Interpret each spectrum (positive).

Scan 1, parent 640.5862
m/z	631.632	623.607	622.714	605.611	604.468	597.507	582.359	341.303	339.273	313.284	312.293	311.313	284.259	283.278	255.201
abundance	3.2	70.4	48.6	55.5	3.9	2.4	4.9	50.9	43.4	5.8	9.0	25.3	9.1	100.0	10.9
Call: Best ion formula, uncertain: C39H78NO5+. Some main peaks are unassigned, so the spectrum may be mixed. Eluted at 1461 s.

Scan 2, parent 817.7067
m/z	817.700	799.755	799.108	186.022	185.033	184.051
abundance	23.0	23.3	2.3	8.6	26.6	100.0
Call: Best ion formula, uncertain: C47H96N2O6P+. What was isolated is the M+2 isotope of that ion. Estimated probability 0.65. Eluted at 1466 s.

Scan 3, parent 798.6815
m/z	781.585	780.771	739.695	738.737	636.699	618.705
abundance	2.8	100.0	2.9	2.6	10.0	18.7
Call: Composition C47H92NO8+; not identified further. This scan alone may not settle the call. Some main peaks are unassigned, so the spectrum may be mixed. Eluted at 1444 s.

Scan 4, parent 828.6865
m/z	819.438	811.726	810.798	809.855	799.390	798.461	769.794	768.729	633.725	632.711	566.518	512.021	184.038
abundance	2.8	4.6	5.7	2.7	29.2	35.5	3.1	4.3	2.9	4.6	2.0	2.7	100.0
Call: Best ion formula, uncertain: C48H95NO7P+. This scan alone may not settle the call. Eluted at 1453 s.

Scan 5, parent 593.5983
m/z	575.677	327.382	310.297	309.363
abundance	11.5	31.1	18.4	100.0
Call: Best ion formula, uncertain: C38H77N2O2+. This scan alone may not settle the call. Some main peaks are unassigned, so the spectrum may be mixed. Eluted at 1440 s.

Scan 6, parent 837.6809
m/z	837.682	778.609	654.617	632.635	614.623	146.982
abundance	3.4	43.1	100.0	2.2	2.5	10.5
annotation	C47H95N2NaO6P+ (precursor)	C44H86NNaO6P+ (loss of C3H9N)	-	-	-	C2H5NaO4P+
Call: Likely the lipid SM 42:1;O2 (C47H95N2O6P, [M+Na]+). Estimated probability 0.83. Eluted at 1456 s.

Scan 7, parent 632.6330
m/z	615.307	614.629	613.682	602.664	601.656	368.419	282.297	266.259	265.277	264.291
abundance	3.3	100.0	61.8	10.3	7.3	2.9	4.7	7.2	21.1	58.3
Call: Composition C42H82NO2+; not identified further. This scan alone may not settle the call. Eluted at 1471 s.

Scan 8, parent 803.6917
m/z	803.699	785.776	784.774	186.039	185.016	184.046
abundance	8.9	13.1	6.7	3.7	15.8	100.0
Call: Best ion formula, uncertain: C46H94N2O6P+. What was isolated is the M+2 isotope of that ion. Eluted at 1437 s.

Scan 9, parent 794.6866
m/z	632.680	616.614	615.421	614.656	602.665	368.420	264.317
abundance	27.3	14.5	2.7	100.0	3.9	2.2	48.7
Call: Composition C48H92NO7+; not identified further. This scan alone may not settle the call. Eluted at 1467 s.

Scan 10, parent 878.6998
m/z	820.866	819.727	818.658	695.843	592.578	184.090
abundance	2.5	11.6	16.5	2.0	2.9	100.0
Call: Best ion formula, uncertain: C52H97NO7P+. Eluted at 1443 s.

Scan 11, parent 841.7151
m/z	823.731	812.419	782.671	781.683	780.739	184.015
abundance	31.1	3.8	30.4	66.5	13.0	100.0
annotation	-	-	-	C48H94O5P+ (loss of CH4N2O)	-	C7H7NO3P+
Call: Likely the lipid SM 44:2;O2 (C49H97N2O6P, [M+H]+). This scan alone may not settle the call. Estimated probability 0.76. Eluted at 1461 s.

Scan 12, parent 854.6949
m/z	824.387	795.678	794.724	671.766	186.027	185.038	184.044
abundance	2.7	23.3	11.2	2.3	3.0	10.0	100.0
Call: Best ion formula, uncertain: C50H97NO7P+. This scan alone may not settle the call. Estimated probability 0.53. Eluted at 1442 s.

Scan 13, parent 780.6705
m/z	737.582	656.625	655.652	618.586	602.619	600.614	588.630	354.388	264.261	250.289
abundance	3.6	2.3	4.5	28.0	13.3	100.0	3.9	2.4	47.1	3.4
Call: Composition C47H90NO7+; not identified further. This scan alone may not settle the call. Eluted at 1444 s.

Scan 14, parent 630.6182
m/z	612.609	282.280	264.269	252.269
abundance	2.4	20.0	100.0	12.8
annotation	-	C18H36NO+	C18H34N+	C17H34N+
Call: Tentatively the lipid Cer 42:2;O2 (C42H81NO3, [M+H-H2O]+). Estimated probability 0.67. Eluted at 1468 s.

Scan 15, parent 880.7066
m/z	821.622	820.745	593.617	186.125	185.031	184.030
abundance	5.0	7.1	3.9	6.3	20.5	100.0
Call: Best ion formula, uncertain: C52H97NO7P+. What was isolated is the M+2 isotope of that ion. Eluted at 1438 s.

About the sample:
MS platform: LTQ Velos ETD
Run type: pooled QC
Method: LC-MS/MS lipidomics positive mode
Study: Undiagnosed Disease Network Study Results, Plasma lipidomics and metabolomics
